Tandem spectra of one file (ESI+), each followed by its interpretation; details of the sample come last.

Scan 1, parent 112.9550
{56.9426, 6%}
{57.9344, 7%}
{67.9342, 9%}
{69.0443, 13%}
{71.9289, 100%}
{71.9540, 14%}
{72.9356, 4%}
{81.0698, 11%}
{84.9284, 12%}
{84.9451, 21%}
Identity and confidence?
Likely inorganic or metal-containing ion. Estimated probability 0.80.

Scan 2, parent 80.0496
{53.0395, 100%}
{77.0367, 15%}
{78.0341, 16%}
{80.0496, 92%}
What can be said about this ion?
Best ion formula, uncertain: C5H6N+.

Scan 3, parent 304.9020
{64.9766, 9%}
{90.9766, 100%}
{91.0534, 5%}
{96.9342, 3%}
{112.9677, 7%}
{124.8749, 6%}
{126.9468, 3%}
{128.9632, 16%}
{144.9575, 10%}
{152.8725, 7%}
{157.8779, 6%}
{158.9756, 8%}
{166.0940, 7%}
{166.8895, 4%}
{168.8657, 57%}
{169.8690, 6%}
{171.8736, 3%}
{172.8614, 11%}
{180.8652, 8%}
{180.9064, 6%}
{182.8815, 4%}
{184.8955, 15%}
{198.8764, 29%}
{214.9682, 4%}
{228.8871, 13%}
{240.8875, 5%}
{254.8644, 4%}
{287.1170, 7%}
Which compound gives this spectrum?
Likely inorganic or metal-containing ion. Estimated probability 0.80.

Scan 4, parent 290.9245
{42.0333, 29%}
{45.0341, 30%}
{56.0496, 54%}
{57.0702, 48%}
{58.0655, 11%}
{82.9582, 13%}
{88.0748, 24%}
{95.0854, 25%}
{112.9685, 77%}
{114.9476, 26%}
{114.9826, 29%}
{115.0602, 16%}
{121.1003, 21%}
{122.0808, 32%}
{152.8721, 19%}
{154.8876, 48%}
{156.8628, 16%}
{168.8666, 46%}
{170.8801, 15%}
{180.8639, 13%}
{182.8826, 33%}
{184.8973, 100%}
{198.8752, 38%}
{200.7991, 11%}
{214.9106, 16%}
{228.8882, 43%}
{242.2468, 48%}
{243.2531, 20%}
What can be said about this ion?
By mass alone: 58.0655 C3H8N+, 57.0702 C4H9+, 56.0496 C3H6N+, 42.0333 C2H4N+.

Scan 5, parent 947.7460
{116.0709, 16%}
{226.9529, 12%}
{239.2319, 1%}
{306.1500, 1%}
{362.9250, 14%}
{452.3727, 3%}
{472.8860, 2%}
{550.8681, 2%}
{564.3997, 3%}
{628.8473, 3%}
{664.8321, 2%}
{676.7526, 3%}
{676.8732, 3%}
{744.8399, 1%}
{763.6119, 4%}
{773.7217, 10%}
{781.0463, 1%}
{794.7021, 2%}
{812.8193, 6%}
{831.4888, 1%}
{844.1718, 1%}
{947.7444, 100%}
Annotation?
Composition C59H104KO6+; not identified further. This ion alone may not settle the call.

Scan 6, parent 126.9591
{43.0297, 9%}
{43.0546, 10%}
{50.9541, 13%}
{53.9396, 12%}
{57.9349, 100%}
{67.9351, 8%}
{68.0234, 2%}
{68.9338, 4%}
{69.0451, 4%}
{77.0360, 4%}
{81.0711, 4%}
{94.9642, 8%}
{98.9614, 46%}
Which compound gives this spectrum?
Likely inorganic or metal-containing ion. Estimated probability 0.80.

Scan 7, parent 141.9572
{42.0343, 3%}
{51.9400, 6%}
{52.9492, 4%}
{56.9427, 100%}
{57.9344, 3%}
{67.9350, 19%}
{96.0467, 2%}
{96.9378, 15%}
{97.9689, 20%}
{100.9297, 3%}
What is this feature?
Likely inorganic or metal-containing ion. Estimated probability 0.80.

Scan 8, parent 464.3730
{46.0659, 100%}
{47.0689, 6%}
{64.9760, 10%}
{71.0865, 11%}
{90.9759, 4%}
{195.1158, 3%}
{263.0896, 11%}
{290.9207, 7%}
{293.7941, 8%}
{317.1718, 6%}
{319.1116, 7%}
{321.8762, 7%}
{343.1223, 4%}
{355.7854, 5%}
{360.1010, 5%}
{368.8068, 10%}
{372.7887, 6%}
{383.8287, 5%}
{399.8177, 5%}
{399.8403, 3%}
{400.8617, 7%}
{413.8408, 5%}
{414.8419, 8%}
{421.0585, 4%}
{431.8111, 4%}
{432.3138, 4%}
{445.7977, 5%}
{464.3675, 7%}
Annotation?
Best ion formula, uncertain: C28H50NO4+. Estimated probability 0.86.
Peak formulas, by exact mass: 46.0659: C2H8N+; 464.3675: C28H50NO4+ precursor

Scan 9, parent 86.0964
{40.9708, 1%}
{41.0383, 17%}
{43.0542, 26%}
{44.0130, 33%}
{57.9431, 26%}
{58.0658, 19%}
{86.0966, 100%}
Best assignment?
Best ion formula, uncertain: C5H12N+. This spectrum alone may not be enough to confirm it. Estimated probability 0.68.
Peak formulas, by exact mass: 41.0383: C3H5+ (loss of C2H7N); 43.0542: C3H7+ (loss of C2H5N); 58.0658: C3H8N+ (loss of C2H4); 86.0966: C5H12N+ precursor

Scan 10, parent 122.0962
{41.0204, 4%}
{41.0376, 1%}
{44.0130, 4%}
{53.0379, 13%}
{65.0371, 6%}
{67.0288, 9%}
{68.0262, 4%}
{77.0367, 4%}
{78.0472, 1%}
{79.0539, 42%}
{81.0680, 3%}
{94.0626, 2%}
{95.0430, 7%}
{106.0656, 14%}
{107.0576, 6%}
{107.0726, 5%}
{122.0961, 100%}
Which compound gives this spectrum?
Ion C8H12N+, likely [M+H]+ of C8H11N; structure open. A better scan would help confirm this. Estimated probability 0.89.
Peak formulas, by exact mass: 53.0379: C4H5+ (loss of C4H7N); 79.0539: C6H7+ (loss of C2H5N); 106.0656: C7H8N+ (loss of CH4); 107.0726: C7H9N+•; 122.0961: C8H12N+ precursor
Chance of each structure for C8H11N [M+H]+: 2,3-Xylidine, Cc1cccc(N)c1C (25%); 2,5-Xylidine, Cc1ccc(C)c(N)c1 (18%); 2,4,6-Trimethylpyridine, Cc1cc(C)nc(C)c1 (14%); something else (43%)

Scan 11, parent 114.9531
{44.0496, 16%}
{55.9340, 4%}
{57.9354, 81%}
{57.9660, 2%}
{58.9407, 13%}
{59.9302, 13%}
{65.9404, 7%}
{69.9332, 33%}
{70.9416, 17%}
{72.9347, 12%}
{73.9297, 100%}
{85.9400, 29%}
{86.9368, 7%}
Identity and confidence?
Likely inorganic or metal-containing ion. Estimated probability 0.80.

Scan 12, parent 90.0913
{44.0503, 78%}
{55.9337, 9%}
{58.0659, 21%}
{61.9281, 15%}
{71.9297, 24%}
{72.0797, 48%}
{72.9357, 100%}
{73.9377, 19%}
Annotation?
Best ion formula, uncertain: C4H12NO+. This spectrum alone may not be enough to confirm it.

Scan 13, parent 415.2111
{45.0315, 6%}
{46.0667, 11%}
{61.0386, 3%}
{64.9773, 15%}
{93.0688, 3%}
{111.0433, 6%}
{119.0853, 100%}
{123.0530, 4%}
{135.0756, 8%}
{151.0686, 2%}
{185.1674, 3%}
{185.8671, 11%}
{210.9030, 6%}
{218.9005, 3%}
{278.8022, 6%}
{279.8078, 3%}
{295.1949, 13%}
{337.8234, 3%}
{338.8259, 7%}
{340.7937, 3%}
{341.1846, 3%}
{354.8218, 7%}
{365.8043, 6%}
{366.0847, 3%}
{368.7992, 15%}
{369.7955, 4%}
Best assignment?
Best ion formula, uncertain: C24H31O6+. Estimated probability 0.83.
Peak formulas, by exact mass: 111.0433: C6H7O2+; 119.0853: C9H11+
Chance of each structure: Dimethyldibenzylidene sorbitol, Cc1ccc(C2OC3COC(c4ccc(C)c(C)c4)OC3C(C(O)CO)O2)cc1C as [M+H]+ (14%); CCc1ccc(C2OC3COC(c4ccc(CC)cc4)OC3C(C(O)CO)O2)cc1 as [M+H]+ (12%); Schizandrin, COc1cc2c(c(OC)c1OC)-c1c(cc(OC)c(OC)c1OC)CC(C)(O)C(C)C2 as [M+H-H2O]+ (8%); something else (66%)

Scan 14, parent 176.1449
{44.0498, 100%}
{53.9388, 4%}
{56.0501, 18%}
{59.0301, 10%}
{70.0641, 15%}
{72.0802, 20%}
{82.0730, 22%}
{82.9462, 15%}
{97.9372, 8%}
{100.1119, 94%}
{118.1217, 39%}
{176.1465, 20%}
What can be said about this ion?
By mass alone: 100.1119 C6H14N+, 72.0802 C4H10N+, 44.0498 C2H6N+.

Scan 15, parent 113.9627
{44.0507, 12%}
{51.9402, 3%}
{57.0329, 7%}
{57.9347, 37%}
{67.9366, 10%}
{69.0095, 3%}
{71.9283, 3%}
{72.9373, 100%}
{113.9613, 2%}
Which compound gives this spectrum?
Likely inorganic or metal-containing ion. Estimated probability 0.80.

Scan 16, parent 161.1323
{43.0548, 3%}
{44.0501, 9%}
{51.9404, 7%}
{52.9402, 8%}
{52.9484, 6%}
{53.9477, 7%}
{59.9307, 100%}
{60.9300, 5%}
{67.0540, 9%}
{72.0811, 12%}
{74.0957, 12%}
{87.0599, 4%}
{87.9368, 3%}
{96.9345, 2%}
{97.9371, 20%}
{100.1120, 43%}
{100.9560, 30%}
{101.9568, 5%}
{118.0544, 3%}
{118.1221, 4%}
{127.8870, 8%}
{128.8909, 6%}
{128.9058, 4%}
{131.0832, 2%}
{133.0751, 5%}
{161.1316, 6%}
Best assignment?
By mass alone: 67.0540 C5H7+.

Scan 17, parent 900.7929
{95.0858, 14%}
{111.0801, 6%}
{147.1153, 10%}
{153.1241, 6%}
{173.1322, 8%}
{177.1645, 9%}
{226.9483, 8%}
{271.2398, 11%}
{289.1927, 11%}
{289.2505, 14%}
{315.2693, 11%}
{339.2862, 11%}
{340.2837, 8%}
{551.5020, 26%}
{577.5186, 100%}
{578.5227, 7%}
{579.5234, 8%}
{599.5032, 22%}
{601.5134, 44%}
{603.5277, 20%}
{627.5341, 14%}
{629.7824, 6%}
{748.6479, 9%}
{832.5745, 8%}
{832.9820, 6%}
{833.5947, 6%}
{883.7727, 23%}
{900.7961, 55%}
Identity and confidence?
By mass alone: 173.1322 C13H17+, 111.0801 C7H11O+, 95.0858 C7H11+.

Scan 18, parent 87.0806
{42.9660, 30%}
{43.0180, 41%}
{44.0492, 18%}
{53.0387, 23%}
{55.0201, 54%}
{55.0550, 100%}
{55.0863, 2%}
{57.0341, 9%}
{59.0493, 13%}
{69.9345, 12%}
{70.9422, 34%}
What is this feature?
Best ion formula, uncertain: C5H11O+. This spectrum alone may not be enough to confirm it. Estimated probability 0.81.
Peak formulas, by exact mass: 43.0180: C2H3O+ (loss of C3H8); 53.0387: C4H5+ (loss of CH6O); 55.0550: C4H7+ (loss of CH4O); 57.0341: C3H5O+ (loss of C2H6); 59.0493: C3H7O+ (loss of C2H4)
Chance of each structure for C5H10O [M+H]+: 2-Pentanone, CCCC(C)=O (7%); PRENOL, CC(C)=CCO (4%); 2-penten-1-ol, CCC=CCO (3%); something else (86%)

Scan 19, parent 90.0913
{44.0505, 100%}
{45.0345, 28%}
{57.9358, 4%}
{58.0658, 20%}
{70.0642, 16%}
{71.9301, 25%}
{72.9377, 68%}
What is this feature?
Best ion formula, uncertain: C4H12NO+. This spectrum alone may not be enough to confirm it.

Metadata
Organism or sample type: Homo sapiens
Instrument: 6545 Q-TOF LC/MS
Dataset: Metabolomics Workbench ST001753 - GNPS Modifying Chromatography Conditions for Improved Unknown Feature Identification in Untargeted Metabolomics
Tags: GNPS
